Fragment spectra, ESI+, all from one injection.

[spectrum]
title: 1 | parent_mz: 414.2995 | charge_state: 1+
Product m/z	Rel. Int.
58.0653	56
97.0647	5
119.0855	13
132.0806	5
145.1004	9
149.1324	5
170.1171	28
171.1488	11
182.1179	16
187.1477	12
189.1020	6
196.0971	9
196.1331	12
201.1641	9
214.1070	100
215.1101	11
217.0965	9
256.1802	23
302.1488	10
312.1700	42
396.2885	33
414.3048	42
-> C26H40NO3+; most likely C26H39NO3 as [M+H]+. No structure assigned. Eluted at 2.0 min.

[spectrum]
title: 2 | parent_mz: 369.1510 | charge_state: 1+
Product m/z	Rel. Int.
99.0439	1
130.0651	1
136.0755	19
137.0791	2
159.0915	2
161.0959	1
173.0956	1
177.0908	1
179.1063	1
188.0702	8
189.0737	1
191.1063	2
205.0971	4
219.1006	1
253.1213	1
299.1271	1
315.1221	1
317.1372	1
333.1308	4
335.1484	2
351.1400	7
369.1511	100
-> The ion is C16H26NaO8+. Another ion of the same compound would help confirm this. Eluted at 2.8 min.

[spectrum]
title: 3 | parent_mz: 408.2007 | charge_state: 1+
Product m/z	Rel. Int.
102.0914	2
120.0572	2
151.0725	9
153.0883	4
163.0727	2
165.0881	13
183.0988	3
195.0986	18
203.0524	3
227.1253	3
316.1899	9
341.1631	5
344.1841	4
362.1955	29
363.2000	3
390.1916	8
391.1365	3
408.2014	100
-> Ion formula probably C21H30NO7+. Eluted at 2.9 min.

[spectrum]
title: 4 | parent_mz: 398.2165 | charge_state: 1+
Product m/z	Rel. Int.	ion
71.0491	9	C4H7O+
81.0698	13	C6H9+
95.0851	9	C7H11+
107.0853	15	C8H11+
109.1010	13	C8H13+
116.1068	27	C6H14NO+
123.1167	12	C9H15+
127.1113	10	C8H15O+
133.1011	11	C10H13+
145.1010	10	C11H13+
151.0729	12
175.0750	11	C11H11O2+
205.1578	9	C14H21O+
315.1936	13
333.2068	9
343.1871	12
351.2150	12
361.2006	25
363.2149	9
379.2099	31
380.2129	13
398.2170	100	C20H32NO7+ (precursor)
-> Ion formula probably C20H32NO7+. Another ion of the same compound would help confirm this. Eluted at 3.2 min.

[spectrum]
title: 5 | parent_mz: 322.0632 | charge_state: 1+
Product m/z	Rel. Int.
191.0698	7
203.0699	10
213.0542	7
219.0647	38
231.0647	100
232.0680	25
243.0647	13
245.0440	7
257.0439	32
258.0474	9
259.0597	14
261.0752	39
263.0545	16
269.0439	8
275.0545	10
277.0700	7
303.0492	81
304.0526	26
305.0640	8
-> C15H13O8+; most likely C15H12O8 as [M+H]+. No structure assigned. Likely class: Benzene and substituted derivatives. The selected precursor is its M+1 isotope peak. Eluted at 3.5 min.

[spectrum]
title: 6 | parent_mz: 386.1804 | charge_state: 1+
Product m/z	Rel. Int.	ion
85.0282	12	C4H5O2+
145.1010	6	C11H13+
157.1008	15	C12H13+
159.0804	6	C11H11O+
173.0954	8	C12H13O+
191.1064	8	C12H15O2+
195.1165	8	C15H15+
203.1061	7	C13H15O2+
223.1112	7	C16H15O+
251.1059	19	C17H15O2+
255.1003	8	C16H15O3+
269.1168	46	C17H17O3+
275.1612	9
287.1267	11	C17H19O4+ (CH9NO4 lost)
297.1114	19	C18H17O4+ (H11NO4 lost)
315.1220	23	C18H19O5+ (H9NO3 lost)
327.0466	9
333.1323	25	C18H21O6+ (2 H2O + NH3 lost)
345.0573	100
346.0611	12
351.0662	7
351.1430	12	C18H23O7+ (H2O + NH3 lost)
-> Ion formula probably C18H28NO8+. Eluted at 3.6 min.

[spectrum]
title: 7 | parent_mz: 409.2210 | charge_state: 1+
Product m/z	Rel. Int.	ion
69.0335	16	C4H5O+
85.0282	36	C4H5O2+
95.0854	20	C7H11+
97.1010	15	C7H13+
107.0853	22	C8H11+
109.1010	23	C8H13+
119.0854	15	C9H11+
125.0959	17	C8H13O+
133.1009	15	C10H13+
145.1008	21	C11H13+
151.0734	18
157.1008	14	C12H13+
159.1165	14	C12H15+
161.0956	17	C11H13O+
163.0748	14	C10H11O2+
173.0954	14	C12H13O+
203.0697	14	C12H11O3+
341.1737	15	C21H25O4+ (CH8O3 lost)
359.1843	15	C21H27O5+ (CH6O2 lost)
373.1248	17
391.2129	36
409.2224	100	C22H33O7+ (precursor)
-> C22H33O7+; most likely C22H32O7 as [M+H]+. No structure assigned. Eluted at 3.7 min.

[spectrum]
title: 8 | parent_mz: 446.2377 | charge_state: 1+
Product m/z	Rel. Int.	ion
81.0698	21	C6H9+
85.0283	37	C4H5O2+
95.0854	29	C7H11+
107.0852	27	C8H11+
109.1010	47	C8H13+
113.0597	20	C6H9O2+
119.0852	26	C9H11+
120.0806	43
123.1168	21	C9H15+
125.0958	31	C8H13O+
133.1009	32	C10H13+
143.1062	21	C8H15O2+
145.1009	32	C11H13+
147.1165	22	C11H15+
157.1010	21	C12H13+
227.1425	24	C16H19O+
329.1748	30	C20H25O4+
347.1843	89	C20H27O5+ (CH9NO4 lost)
357.1678	52
375.1786	87	C21H27O6+ (H9NO3 lost)
393.1883	100
411.1986	98
-> Ion formula probably C21H36NO9+. Eluted at 3.7 min.

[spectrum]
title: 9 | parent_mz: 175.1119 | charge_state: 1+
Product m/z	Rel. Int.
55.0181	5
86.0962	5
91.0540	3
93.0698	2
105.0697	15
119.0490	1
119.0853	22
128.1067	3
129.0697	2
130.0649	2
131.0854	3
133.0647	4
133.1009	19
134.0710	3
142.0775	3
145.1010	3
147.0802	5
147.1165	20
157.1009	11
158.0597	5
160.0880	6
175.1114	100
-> Losses from the precursor: H2O to 157.1009, CO to 147.1165, C2H4 to 147.0802, C2H2O to 133.1009. Small ions: 157.1009 C12H13+, 147.1165 C11H15+, 145.1010 C11H13+, 134.0710 C7H8N3+, 133.1009 C10H13+, 131.0854 C10H11+, 130.0649 C9H8N+, 129.0697 C10H9+, 119.0853 C9H11+, 105.0697 C8H9+, 93.0698 C7H9+, 91.0540 C7H7+, 55.0181 C3H3O+. Possible markers: 91.0540 (benzyl or tropylium). Eluted at 4.0 min.

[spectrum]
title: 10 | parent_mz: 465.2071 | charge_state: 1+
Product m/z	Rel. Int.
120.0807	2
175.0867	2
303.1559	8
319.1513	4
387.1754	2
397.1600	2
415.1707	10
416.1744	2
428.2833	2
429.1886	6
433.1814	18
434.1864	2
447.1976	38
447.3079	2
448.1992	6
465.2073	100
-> Losses from the precursor: H2O to 447.1976, CH4O to 433.1814. Eluted at 4.1 min.

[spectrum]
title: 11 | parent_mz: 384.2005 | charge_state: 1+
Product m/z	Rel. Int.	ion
59.0494	30	C3H7O+
69.0699	34	C5H9+
86.0963	38
95.0490	28	C6H7O+
95.0855	25	C7H11+
99.0440	25	C5H7O2+
107.0854	32	C8H11+
109.1010	26	C8H13+
121.1012	26
123.0437	29	C7H7O2+
133.1010	34	C10H13+
141.0544	73	C7H9O3+
145.1010	34	C11H13+
149.1324	34	C11H17+
161.0959	24	C11H13O+
169.0493	49	C8H9O4+
173.0959	28	C12H13O+
175.0752	42	C11H11O2+
191.1065	73	C12H15O2+
245.1510	100
329.2099	34
347.2198	27
-> Ion formula probably C19H30NO7+. Another ion of the same compound would help confirm this. Eluted at 4.1 min.

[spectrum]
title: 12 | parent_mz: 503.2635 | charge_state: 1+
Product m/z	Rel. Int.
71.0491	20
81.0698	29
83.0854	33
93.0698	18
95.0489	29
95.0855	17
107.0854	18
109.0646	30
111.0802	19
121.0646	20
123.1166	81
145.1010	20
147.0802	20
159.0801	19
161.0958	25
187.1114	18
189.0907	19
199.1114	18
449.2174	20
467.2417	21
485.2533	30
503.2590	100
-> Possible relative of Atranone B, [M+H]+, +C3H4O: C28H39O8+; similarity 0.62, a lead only. Ranked ion formulas (unconfirmed): C28H39O8+ (100% of fragment height). Under C28H39O8+: assigned ions: 485.2533 C28H37O7+, 467.2417 C28H35O6+, 449.2174 C24H33O8+, 199.1114 C14H15O+, 189.0907 C12H13O2+, 187.1114 C13H15O+, 161.0958 C11H13O+, 159.0801 C11H11O+, 147.0802 C10H11O+, 145.1010 C11H13+, 123.1166 C9H15+, 121.0646 C8H9O+, 111.0802 C7H11O+, 109.0646 C7H9O+, 107.0854 C8H11+, 95.0855 C7H11+, 95.0489 C6H7O+, 93.0698 C7H9+, 83.0854 C6H11+, 81.0698 C6H9+, 71.0491 C4H7O+. Losses from the precursor: H2O to 485.2533, 2 H2O to 467.2417. Eluted at 4.2 min.

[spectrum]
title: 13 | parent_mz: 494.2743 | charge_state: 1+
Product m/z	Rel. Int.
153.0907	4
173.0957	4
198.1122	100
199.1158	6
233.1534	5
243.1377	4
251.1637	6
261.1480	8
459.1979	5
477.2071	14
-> Ranked ion formulas (unconfirmed): C26H40NO8+ (75% of fragment height). Eluted at 4.3 min.

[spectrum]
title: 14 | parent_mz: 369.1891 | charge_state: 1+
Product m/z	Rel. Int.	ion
85.0283	49	C4H5O2+
99.0439	21	C5H7O2+
117.0545	15	C5H9O3+
119.0854	24	C9H11+
133.1009	23	C10H13+
145.1010	18	C11H13+
157.1008	20	C12H13+
161.0958	61	C11H13O+
175.1115	32	C12H15O+
177.1272	34	C12H17O+
179.1064	100	C11H15O2+
211.1117	20
229.1219	15
237.1274	20	C17H17O+
255.1375	33	C17H19O2+
273.1481	31	C17H21O3+ (C2H8O4 lost)
283.1326	23	C18H19O3+ (CH10O4 lost)
301.1431	26	C18H21O4+ (CH8O3 lost)
317.1376	27	C18H21O5+ (CH8O2 lost)
319.1532	41	C18H23O5+ (CH6O2 lost)
333.1689	28	C19H25O5+ (2 H2O lost)
351.1795	24	C19H27O6+ (H2O lost)
-> Ion formula probably C19H29O7+. Another ion of the same compound would help confirm this. Eluted at 4.3 min.

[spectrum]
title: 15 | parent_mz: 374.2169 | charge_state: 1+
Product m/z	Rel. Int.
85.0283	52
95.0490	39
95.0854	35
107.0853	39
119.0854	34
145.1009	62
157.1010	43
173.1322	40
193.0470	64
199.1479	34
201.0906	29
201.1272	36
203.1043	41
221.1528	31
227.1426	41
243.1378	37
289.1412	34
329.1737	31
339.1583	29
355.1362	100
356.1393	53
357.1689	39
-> Small ions: 173.1322 C13H17+, 157.1010 C12H13+, 145.1009 C11H13+, 119.0854 C9H11+, 107.0853 C8H11+, 95.0854 C7H11+, 95.0490 C6H7O+, 85.0283 C4H5O2+. Eluted at 4.5 min.

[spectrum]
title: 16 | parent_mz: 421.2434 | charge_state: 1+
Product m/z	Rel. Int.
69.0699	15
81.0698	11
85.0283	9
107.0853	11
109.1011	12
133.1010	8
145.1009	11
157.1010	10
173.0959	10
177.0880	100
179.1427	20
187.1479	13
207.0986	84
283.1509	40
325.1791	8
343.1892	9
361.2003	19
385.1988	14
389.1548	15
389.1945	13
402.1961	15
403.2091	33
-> Small ions: 157.1010 C12H13+, 145.1009 C11H13+, 133.1010 C10H13+, 109.1011 C8H13+, 107.0853 C8H11+, 85.0283 C4H5O2+, 81.0698 C6H9+, 69.0699 C5H9+. Eluted at 4.5 min.

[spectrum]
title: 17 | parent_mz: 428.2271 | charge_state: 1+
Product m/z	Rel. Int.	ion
85.0283	24	C4H5O2+
85.0647	27	C5H9O+
95.0854	27	C7H11+
109.1012	24	C8H13+
145.1011	43	C11H13+
173.0959	32	C12H13O+
173.1321	31	C13H17+
201.1272	32	C14H17O+
215.1429	23	C15H19O+
219.1372	26	C14H19O2+
227.1422	25	C16H19O+
243.1378	30
261.1478	52	C16H21O3+
267.1733	28	C19H23O+
279.1583	25	C16H23O4+
283.1679	26	C19H23O2+
311.1641	44	C20H23O3+
329.1742	66	C20H25O4+ (CH9NO4 lost)
339.1584	40	C21H23O4+ (H11NO4 lost)
357.1688	98	C21H25O5+ (H9NO3 lost)
375.1788	100	C21H27O6+ (2 H2O + NH3 lost)
409.2733	44
-> C21H34NO8+; most likely C21H30O8 as [M+NH4]+. No structure assigned. Eluted at 4.6 min.

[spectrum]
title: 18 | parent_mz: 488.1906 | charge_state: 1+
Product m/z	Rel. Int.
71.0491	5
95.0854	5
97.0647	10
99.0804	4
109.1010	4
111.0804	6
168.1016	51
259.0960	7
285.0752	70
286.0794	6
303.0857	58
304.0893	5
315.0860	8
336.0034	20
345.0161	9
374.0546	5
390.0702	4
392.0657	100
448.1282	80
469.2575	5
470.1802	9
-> C25H30NO9+; most likely C25H29NO9 as [M+H]+. No structure assigned. Much of the strong signal is not assigned to this ion. Eluted at 4.7 min.

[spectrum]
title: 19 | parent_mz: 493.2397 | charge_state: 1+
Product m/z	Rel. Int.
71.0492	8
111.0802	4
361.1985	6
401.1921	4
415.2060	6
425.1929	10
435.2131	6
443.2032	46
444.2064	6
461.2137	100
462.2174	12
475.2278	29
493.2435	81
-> Losses from the precursor: CH4O to 461.2137. Small ions: 71.0492 C4H7O+. Eluted at 4.9 min.

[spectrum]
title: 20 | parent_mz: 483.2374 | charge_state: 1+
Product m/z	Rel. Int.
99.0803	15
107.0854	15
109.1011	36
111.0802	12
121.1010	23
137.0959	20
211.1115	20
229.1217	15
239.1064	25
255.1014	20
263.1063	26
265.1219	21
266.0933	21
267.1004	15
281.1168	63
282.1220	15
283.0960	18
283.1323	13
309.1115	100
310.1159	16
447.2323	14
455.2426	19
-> Ranked ion formulas (unconfirmed): C28H35O7+ (88% of fragment height). Under C28H35O7+: peaks explained: 455.2426 C27H35O6+, 309.1115 C19H17O4+, 283.1323 C18H19O3+, 283.0960 C17H15O4+, 281.1168 C18H17O3+, 267.1004 C17H15O3+, 265.1219 C18H17O2+, 263.1063 C18H15O2+, 255.1014 C16H15O3+, 239.1064 C16H15O2+, 229.1217 C15H17O2+, 211.1115 C15H15O+, 137.0959 C9H13O+, 111.0802 C7H11O+, 109.1011 C8H13+, 107.0854 C8H11+, 99.0803 C6H11O+. Losses from the precursor: CO to 455.2426. Eluted at 4.9 min.

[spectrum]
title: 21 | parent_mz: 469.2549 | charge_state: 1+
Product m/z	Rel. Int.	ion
69.0699	25	C5H9+
81.0698	38	C6H9+
83.0854	21	C6H11+
95.0854	33	C7H11+
99.0803	39	C6H11O+
107.0853	21	C8H11+
109.1011	36	C8H13+
123.1166	44	C9H15+
211.1113	23	C15H15O+
239.1062	54	C16H15O2+
255.1013	31	C16H15O3+
263.1067	34
265.1222	27
266.0936	53
267.1013	30
279.1380	24
281.1174	55
283.0967	31
309.1117	100
409.2555	23
433.2346	24
451.2456	46	C26H36NaO5+ (H2O lost)
-> Ion formula probably C26H38NaO6+. Another ion of the same compound would help confirm this. Eluted at 5.0 min.

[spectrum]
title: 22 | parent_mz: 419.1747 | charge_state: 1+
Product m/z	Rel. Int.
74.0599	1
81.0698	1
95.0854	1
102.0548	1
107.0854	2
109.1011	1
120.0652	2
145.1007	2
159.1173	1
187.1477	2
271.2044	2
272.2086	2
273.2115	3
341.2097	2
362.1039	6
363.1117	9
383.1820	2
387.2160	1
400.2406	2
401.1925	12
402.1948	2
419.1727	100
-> Losses from the precursor: C4H8 to 363.1117. Small ions: 145.1007 C11H13+, 120.0652 C4H10NO3+, 109.1011 C8H13+, 107.0854 C8H11+, 102.0548 C4H8NO2+, 95.0854 C7H11+, 81.0698 C6H9+, 74.0599 C3H8NO+. Eluted at 5.3 min.

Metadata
Organism or sample type: Alternaria
Mass spectrometer: Q Exactive
Preparation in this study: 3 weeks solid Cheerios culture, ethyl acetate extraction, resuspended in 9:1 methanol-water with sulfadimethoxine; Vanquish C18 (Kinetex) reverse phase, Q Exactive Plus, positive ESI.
Extract: ethyl acetate
Material: fungal culture extract
Method: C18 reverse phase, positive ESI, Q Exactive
Time: 3 weeks
Study: Chemical and Genetic Fungal Diversity
Repository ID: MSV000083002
